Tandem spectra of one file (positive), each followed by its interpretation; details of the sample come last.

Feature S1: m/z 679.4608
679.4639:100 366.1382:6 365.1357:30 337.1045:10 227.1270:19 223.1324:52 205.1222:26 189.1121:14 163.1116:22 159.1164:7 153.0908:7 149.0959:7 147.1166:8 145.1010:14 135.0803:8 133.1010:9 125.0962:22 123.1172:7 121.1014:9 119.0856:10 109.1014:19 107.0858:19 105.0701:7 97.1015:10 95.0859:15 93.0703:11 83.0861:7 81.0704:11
Tentative composition C33H68NaO12+. Another ion of the same compound would help confirm this. RT 5.4 min.

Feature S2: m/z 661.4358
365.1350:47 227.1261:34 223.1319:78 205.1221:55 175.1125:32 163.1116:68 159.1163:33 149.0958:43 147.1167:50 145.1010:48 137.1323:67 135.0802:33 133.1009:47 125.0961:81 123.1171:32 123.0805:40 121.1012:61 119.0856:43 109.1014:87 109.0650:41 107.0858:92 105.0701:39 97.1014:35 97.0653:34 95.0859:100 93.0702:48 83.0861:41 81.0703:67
Low-mass fragments fit 109.1014 C8H13+, 107.0858 C8H11+, 95.0859 C7H11+. Tentative formulas, best first: C31H65O14+, score 0.44. RT 5.4 min.

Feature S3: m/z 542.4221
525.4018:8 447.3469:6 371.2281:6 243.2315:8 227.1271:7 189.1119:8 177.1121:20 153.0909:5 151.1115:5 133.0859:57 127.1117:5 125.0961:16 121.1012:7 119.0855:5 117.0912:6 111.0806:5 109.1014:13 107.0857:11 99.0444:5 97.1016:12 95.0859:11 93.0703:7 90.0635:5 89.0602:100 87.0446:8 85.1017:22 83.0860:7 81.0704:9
Low-mass fragments fit 109.1014 C8H13+, 89.0602 C4H9O2+, 85.1017 C6H13+. RT 5.4 min.

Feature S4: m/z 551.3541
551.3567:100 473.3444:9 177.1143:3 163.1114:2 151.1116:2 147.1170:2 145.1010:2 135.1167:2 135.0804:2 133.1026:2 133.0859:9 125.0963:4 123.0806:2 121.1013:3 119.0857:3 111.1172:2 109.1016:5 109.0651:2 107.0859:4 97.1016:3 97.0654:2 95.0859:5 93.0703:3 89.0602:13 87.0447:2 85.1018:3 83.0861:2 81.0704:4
Likely formula C29H52O8 ([M+Na]+, ion C29H52NaO8+). Another ion of the same compound would help confirm this. RT 5.5 min.

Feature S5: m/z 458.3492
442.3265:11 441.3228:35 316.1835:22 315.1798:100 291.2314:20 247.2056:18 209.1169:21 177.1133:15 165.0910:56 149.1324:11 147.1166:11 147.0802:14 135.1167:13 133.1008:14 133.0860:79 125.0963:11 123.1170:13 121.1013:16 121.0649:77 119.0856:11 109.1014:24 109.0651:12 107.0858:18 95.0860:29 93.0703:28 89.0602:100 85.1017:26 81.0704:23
Precursor loses NH3 to 441.3228. [M+NH4]+ of C25H44O6; a weak lead is CCCCCCCCCc1ccc(OCCOCCOCCOCCOCCO)cc1 or something close to it. Class: Benzene and substituted derivatives. RT 5.5 min.
Structure candidates for C25H44O6 [M+NH4]+, most likely first: 28% CCCCCCC(C)(C)c1ccc(OCCOCCOCCOCCOCCO)cc1; 14% CCCCCCCCCc1ccc(OCCOCCOCCOCCOCCO)cc1; 58% something else

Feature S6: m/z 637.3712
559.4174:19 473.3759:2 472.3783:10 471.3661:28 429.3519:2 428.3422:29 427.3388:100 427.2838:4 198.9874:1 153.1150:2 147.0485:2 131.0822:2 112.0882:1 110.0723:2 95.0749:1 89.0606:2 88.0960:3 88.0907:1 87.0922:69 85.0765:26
Low-mass fragments fit 87.0922 C4H11N2+, 85.0765 C4H9N2+. RT 6.2 min.

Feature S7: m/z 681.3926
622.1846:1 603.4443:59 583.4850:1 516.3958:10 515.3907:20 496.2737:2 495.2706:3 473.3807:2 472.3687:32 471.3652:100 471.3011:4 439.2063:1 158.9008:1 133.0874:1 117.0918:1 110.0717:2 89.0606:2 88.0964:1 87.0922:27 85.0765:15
Low-mass fragments fit 87.0922 C4H11N2+, 85.0765 C4H9N2+. RT 6.3 min.

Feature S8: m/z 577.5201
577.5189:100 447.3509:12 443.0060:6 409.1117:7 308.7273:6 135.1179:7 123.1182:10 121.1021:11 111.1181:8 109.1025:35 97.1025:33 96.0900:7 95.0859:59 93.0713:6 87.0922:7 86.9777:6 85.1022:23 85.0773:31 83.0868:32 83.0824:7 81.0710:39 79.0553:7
Low-mass fragments fit 95.0859 C7H11+, 87.0922 C4H11N2+. RT 6.7 min.

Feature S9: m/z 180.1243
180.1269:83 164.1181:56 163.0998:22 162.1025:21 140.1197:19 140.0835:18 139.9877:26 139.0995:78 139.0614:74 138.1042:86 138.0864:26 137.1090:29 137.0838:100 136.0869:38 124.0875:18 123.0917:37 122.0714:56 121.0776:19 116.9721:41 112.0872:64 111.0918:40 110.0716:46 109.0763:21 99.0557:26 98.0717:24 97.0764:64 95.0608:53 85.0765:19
Low-mass fragments fit 122.0714 C6H8N3+, 112.0872 C5H10N3+, 97.0764 C5H9N2+. RT 6.7 min.

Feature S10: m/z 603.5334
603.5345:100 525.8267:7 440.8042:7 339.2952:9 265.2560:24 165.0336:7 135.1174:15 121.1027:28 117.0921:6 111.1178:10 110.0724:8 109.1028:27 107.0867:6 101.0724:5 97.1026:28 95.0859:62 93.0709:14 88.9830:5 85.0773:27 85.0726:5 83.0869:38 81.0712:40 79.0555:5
Low-mass fragments fit 135.1174 C10H15+, 95.0859 C7H11+. RT 6.8 min.

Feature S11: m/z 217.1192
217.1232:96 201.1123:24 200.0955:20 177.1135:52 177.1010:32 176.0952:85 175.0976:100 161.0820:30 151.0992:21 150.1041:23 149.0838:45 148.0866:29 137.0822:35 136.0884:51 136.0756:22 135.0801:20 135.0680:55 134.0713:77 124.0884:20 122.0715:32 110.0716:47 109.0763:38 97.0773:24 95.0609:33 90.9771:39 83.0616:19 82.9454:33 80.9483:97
Low-mass fragments fit 134.0713 C7H8N3+, 110.0716 C5H8N3+, 109.0763 C6H9N2+. RT 7.6 min.

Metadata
Species named by the depositors: Bike
Acquired on: Q Exactive
Study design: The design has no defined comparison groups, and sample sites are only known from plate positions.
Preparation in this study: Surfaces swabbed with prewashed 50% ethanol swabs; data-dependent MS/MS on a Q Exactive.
Sample metadata: setting: bike and helmet surfaces; extract: 50% ethanol swab; material: swab of bike, helmet or lock surface
Title: Wide MS Course Human Habitat Group 1
Repository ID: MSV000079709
